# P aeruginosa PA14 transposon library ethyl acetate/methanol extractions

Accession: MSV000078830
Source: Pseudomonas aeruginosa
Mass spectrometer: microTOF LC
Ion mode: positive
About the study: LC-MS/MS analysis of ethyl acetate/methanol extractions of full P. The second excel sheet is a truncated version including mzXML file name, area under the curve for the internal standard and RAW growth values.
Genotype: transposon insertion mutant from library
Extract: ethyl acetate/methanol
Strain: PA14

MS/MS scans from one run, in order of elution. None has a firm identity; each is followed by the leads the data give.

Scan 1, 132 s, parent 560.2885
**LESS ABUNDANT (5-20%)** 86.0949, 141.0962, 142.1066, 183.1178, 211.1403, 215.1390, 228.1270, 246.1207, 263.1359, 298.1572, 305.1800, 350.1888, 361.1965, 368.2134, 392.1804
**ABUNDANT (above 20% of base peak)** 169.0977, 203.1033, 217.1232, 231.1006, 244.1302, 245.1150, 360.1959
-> Likely formula C24H41N5O10 ([M+H]+, ion C24H42N5O10+). Likely class: Polypeptides. This scan alone may not settle the call.
Peak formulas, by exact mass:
  86.0949 = C5H12N+
  169.0977 = C8H13N2O2+
  183.1178 = C14H15+
  203.1033 = C8H15N2O4+
  211.1403 = C6H19N4O4+
  215.1390 = C10H19N2O3+
  217.1232 = C14H17O2+
  228.1270 = C12H14N5+
  231.1006 = C14H15O3+
  305.1800 = C12H25N4O5+
  360.1959 = C12H30N3O9+
  368.2134 = C13H30N5O7+ (loss of C11H12O3)
  392.1804 = C14H26N5O8+ (loss of C10H16O2)
Ranked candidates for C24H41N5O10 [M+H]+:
  CCC(C)C(NC(=O)C(CCC(=O)O)NC(=O)C(N)C(C)O)C(=O)N1CCCC1C(=O)NC(C(=O)O)C(C)O (in silico) (0.10)
  CC(C)CC(NC(=O)C(CCC(=O)O)NC(=O)C(N)C(C)O)C(=O)N1CCCC1C(=O)NC(C(=O)O)C(C)O (in silico) (0.06)
  not listed (0.84)

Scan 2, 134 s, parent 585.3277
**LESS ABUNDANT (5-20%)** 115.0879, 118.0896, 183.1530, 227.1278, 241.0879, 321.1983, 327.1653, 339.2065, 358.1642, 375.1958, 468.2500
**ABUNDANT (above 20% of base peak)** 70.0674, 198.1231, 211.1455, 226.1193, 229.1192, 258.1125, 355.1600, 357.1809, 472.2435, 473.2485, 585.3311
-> Likely formula C26H44N6O9 ([M+H]+, ion C26H45N6O9+). This scan alone may not settle the call.
Peak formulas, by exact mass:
  115.0879 = C5H11N2O+
  198.1231 = C9H16N3O2+
  211.1455 = C11H19N2O2+
  226.1193 = C10H16N3O3+
  258.1125 = C15H16NO3+
  339.2065 = C16H27N4O4+
  357.1809 = C15H25N4O6+
  358.1642 = C15H24N3O7+
  468.2500 = C21H34N5O7+ (loss of C5H11NO2)
  585.3311 = C26H45N6O9+ precursor

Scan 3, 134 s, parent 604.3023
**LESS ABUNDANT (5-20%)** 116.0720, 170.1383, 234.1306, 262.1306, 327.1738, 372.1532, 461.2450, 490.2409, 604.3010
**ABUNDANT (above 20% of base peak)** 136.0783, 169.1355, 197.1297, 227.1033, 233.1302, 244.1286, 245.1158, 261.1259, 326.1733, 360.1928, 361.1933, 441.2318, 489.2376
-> Likely beta-casochemotide-1, CC(C)C(NC(=O)C1CCCN1C(=O)C(N)Cc1ccc(O)cc1)C(=O)NC(CCC(=O)O)C(=O)N1CCCC1C(=O)O or a close isomer (C29H41N5O9, [M+H]+). Likely class: Polypeptides.
Peak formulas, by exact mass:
  116.0720 = C5H10NO2+
  169.1355 = C9H17N2O+
  197.1297 = C10H17N2O2+
  227.1033 = C10H15N2O4+
  244.1286 = C10H18N3O4+
  489.2376 = C24H33N4O7+ (loss of C5H9NO2)
  604.3010 = C29H42N5O9+ precursor
Ranked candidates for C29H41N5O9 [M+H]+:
  beta-casochemotide-1, CC(C)C(NC(=O)C1CCCN1C(=O)C(N)Cc1ccc(O)cc1)C(=O)NC(CCC(=O)O)C(=O)N1CCCC1C(=O)O (0.72)
  not listed (0.28)

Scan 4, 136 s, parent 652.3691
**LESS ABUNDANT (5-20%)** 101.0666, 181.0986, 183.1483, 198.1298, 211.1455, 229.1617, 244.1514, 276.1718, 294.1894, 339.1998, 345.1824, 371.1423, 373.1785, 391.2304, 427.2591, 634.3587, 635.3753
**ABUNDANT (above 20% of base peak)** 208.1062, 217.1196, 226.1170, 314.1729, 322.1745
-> Likely formula C30H49N7O9 ([M+H]+, ion C30H50N7O9+). This scan alone may not settle the call.
Peak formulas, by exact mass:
  181.0986 = C9H13N2O2+
  183.1483 = C10H19N2O+
  211.1455 = C11H19N2O2+
  371.1423 = C16H23N2O8+
  634.3587 = C30H48N7O8+ (loss of H2O)
Ranked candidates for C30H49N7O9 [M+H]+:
  CC(C)CC(NC(=O)C1CCCN1C(=O)C(N)CCC(N)=O)C(=O)N1CCCC1C(=O)N1CCCC1C(=O)NC(C(=O)O)C(C)O (in silico) (0.11)
  not listed (0.89)

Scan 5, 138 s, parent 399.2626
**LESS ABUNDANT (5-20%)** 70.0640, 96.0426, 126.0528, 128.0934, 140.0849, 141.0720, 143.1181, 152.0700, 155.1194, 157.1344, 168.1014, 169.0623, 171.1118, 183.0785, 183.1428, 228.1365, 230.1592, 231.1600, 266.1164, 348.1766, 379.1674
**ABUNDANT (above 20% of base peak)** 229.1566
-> Ion formula probably C19H35N4O5+. This scan alone may not settle the call.
Peak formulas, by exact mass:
  70.0640 = C4H8N+
  143.1181 = C7H15N2O+
  152.0700 = C8H10NO2+
  155.1194 = C8H15N2O+
  157.1344 = C8H17N2O+
  168.1014 = C9H14NO2+
  169.0623 = C7H9N2O3+
  171.1118 = C8H15N2O2+
  228.1365 = C10H18N3O3+ (loss of C9H17NO2)
Ranked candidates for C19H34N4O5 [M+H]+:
  CCC(C)C(NC(=O)C1CCCN1C(=O)C(NC(=O)C(C)N)C(C)C)C(=O)O (0.10)
  not listed (0.90)

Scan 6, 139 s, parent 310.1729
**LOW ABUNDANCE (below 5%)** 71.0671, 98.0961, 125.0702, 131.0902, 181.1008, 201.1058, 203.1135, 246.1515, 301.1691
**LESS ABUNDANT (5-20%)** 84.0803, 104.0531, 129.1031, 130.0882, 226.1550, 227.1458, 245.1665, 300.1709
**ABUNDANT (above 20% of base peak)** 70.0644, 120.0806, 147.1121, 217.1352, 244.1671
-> Ion formula probably C19H21FN3+. This scan alone may not settle the call. Much of the strong signal is not assigned to this ion.

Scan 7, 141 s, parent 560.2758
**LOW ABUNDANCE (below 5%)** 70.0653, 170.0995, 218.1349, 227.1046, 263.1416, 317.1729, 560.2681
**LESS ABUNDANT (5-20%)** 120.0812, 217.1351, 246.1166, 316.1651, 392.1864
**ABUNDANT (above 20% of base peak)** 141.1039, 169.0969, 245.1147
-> Likely CC(N)C(=O)N1CCCC1C(=O)NC(Cc1ccccc1)C(=O)N1CCCC1C(=O)NC(CCC(=O)O)C(=O)O or a close isomer (C27H37N5O8, [M+H]+).
Peak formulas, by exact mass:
  70.0653 = C4H8N+
  120.0812 = C8H10N+
  141.1039 = C7H13N2O+
  169.0969 = C8H13N2O2+
  217.1351 = C13H17N2O+
  392.1864 = C24H26NO4+ (loss of C3H12N4O4)
  560.2681 = C27H38N5O8+ precursor
Ranked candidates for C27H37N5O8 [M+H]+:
  CC(N)C(=O)N1CCCC1C(=O)NC(Cc1ccccc1)C(=O)N1CCCC1C(=O)NC(CCC(=O)O)C(=O)O (0.76)
  not listed (0.24)

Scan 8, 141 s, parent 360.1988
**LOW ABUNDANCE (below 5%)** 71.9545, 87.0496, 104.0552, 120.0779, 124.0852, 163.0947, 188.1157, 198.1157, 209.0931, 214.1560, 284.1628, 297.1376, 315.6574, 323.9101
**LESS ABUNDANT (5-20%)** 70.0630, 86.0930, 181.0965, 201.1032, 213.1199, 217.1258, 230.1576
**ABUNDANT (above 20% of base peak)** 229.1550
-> Ion formula probably C16H30N3O4S+. This scan alone may not settle the call.
Peak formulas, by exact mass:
  181.0965 = C9H13N2O2+ (loss of C7H17NO2S)
  201.1032 = C9H17N2OS+ (loss of C7H13NO3)
  217.1258 = C11H21O2S+ (loss of C5H9N3O2)
  229.1550 = C11H21N2O3+ (loss of C5H9NOS)
Ranked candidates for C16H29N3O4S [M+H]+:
  Met-Pro-Ile, CCC(C)C(NC(=O)C1CCCN1C(=O)C(N)CCSC)C(=O)O (0.17)
  Met-Pro-Leu, CSCCC(N)C(=O)N1CCCC1C(=O)NC(CC(C)C)C(=O)O (0.05)
  Met-Ile-Pro, CCC(C)C(NC(=O)C(N)CCSC)C(=O)N1CCCC1C(=O)O (0.04)
  CSCCC(N)C(=O)N1CCC(C(=O)NC(C(=O)O)C(C)C)CC1 (0.03)
  not listed (0.71)

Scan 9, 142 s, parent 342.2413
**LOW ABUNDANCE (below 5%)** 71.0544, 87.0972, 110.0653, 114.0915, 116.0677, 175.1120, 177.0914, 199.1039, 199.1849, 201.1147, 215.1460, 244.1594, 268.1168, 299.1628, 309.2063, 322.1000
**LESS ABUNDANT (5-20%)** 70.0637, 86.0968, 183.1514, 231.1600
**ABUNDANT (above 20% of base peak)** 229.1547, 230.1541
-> Ion formula probably C17H32N3O4+. This scan alone may not settle the call.
Peak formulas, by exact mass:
  70.0637 = C4H8N+
  86.0968 = C5H12N+
  229.1547 = C11H21N2O3+ (loss of C6H11NO)
  230.1541 = C15H20NO+ (loss of C2H12N2O3)
Ranked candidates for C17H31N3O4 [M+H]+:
  diprotin A, CCC(C)C(N)C(=O)N1CCCC1C(=O)NC(C(=O)O)C(C)CC (0.16)
  CCC(C)C(N)C(=O)N1CCC(C(=O)NC(C(=O)O)C(C)C)CC1 (0.05)
  CC(C)CC(N)C(=O)N1CCC(C(=O)NC(C(=O)O)C(C)C)CC1 (0.03)
  not listed (0.76)

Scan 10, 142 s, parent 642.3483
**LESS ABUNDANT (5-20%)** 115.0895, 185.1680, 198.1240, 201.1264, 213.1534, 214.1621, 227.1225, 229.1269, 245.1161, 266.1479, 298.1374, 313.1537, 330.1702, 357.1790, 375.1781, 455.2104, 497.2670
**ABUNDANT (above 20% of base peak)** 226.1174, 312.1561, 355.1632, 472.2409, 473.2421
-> Ion formula probably C28H48N7O10+. This scan alone may not settle the call.
Peak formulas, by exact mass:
  198.1240 = C9H16N3O2+
  201.1264 = C14H17O+
  226.1174 = C10H16N3O3+
  497.2670 = C22H37N6O7+ (loss of C6H11NO3)

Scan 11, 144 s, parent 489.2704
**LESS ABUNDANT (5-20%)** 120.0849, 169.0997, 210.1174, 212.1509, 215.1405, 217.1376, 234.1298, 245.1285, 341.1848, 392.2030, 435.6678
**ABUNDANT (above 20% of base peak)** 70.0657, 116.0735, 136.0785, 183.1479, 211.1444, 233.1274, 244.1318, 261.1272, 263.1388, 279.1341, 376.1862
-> Ion formula probably C25H37N4O6+. This scan alone may not settle the call.
Peak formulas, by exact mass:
  70.0657 = C4H8N+
  169.0997 = C13H13+
  183.1479 = C10H19N2O+
  211.1444 = C11H19N2O2+
  233.1274 = C13H17N2O2+
  245.1285 = C14H17N2O2+
  261.1272 = C19H17O+
  263.1388 = C14H19N2O3+
  279.1341 = C14H19N2O4+
  392.2030 = C21H30NO6+ (loss of C4H7N3)
Ranked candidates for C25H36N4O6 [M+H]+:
  CC(C)CC(N)C(=O)N1CCCC1C(=O)NC(Cc1ccc(O)cc1)C(=O)N1CCCC1C(=O)O (0.21)
  CCC(C)C(N)C(=O)N1CCCC1C(=O)NC(Cc1ccc(O)cc1)C(=O)N1CCCC1C(=O)O (in silico) (0.03)
  not listed (0.76)

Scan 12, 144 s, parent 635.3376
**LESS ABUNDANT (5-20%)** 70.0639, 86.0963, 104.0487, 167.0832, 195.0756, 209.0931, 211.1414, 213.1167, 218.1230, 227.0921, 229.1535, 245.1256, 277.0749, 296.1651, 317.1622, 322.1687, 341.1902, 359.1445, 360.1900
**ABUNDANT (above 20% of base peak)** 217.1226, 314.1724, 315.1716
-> Ion formula probably C30H47N6O9+. This scan alone may not settle the call.
Peak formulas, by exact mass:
  70.0639 = C4H8N+
  86.0963 = C5H12N+
  104.0487 = C7H6N+
  167.0832 = C8H11N2O2+
  195.0756 = C9H11N2O3+
  209.0931 = C10H13N2O3+
  211.1414 = C6H19N4O4+
  217.1226 = C14H17O2+
  218.1230 = C7H16N5O3+
  229.1535 = C11H21N2O3+
  296.1651 = C19H22NO2+

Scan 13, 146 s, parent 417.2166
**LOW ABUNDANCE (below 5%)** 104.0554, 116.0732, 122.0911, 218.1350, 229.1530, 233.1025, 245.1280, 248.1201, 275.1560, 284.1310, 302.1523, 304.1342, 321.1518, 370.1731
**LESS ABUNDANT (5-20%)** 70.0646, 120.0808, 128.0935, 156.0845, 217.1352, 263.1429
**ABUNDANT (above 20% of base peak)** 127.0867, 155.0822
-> Likely formula C21H28N4O5 ([M+H]+, ion C21H29N4O5+). Likely class: Polypeptides. This scan alone may not settle the call.
Peak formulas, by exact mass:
  70.0646 = C4H8N+
  120.0808 = C8H10N+
  127.0867 = C6H11N2O+
  155.0822 = C7H11N2O2+
  217.1352 = C13H17N2O+
  263.1429 = C19H19O+ (loss of C2H10N4O4)
Ranked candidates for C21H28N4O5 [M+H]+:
  NCC(=O)N1CCCC1C(=O)NC(Cc1ccccc1)C(=O)N1CCCC1C(=O)O (in silico) (0.12)
  not listed (0.88)

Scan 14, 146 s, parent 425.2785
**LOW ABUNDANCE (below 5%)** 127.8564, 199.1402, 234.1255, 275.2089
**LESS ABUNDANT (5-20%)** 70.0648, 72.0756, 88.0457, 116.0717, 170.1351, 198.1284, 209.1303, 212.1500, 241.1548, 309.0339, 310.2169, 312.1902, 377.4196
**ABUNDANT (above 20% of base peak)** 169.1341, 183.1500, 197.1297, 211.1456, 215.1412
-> Likely formula C21H36N4O5 ([M+H]+, ion C21H37N4O5+). This scan alone may not settle the call.
Peak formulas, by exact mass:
  70.0648 = C4H8N+
  116.0717 = C5H10NO2+
  169.1341 = C9H17N2O+
  183.1500 = C10H19N2O+
  197.1297 = C10H17N2O2+
  198.1284 = C14H16N+
  234.1255 = C12H16N3O2+ (loss of C9H21NO3)
  241.1548 = C12H21N2O3+ (loss of C9H16N2O2)
  312.1902 = C15H26N3O4+ (loss of C6H11NO)
Ranked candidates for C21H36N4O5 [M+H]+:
  CC(C)CC(N)C(=O)N1CCCC1C(=O)NC(C(=O)N1CCCC1C(=O)O)C(C)C (in silico) (0.12)
  CCC(C)C(N)C(=O)N1CCCC1C(=O)NC(C(=O)N1CCCC1C(=O)O)C(C)C (in silico) (0.04)
  not listed (0.84)

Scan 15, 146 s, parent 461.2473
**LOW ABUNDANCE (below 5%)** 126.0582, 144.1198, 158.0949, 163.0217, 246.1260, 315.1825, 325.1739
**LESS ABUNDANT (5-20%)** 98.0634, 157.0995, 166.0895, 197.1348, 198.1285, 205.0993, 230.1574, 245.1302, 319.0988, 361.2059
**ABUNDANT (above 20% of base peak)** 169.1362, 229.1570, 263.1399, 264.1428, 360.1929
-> Likely formula C20H36N4O6S ([M+H]+, ion C20H37N4O6S+). This scan alone may not settle the call.
Peak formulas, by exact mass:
  157.0995 = C12H13+
  158.0949 = C11H12N+
  163.0217 = C9H7OS+
  166.0895 = C6H16NO2S+
  197.1348 = C12H21S+
  198.1285 = C14H16N+
  319.0988 = C12H19N2O6S+ (loss of C8H18N2)
  325.1739 = C16H25N2O5+ (loss of C4H12N2OS)
Ranked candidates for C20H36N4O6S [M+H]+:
  CCC(C)C(NC(=O)C1CCCN1C(=O)C(CCSC)NC(=O)C(N)C(C)O)C(=O)O (in silico) (0.08)
  CSCCC(NC(=O)C(N)C(C)O)C(=O)N1CCCC1C(=O)NC(CC(C)C)C(=O)O (in silico) (0.04)
  not listed (0.88)
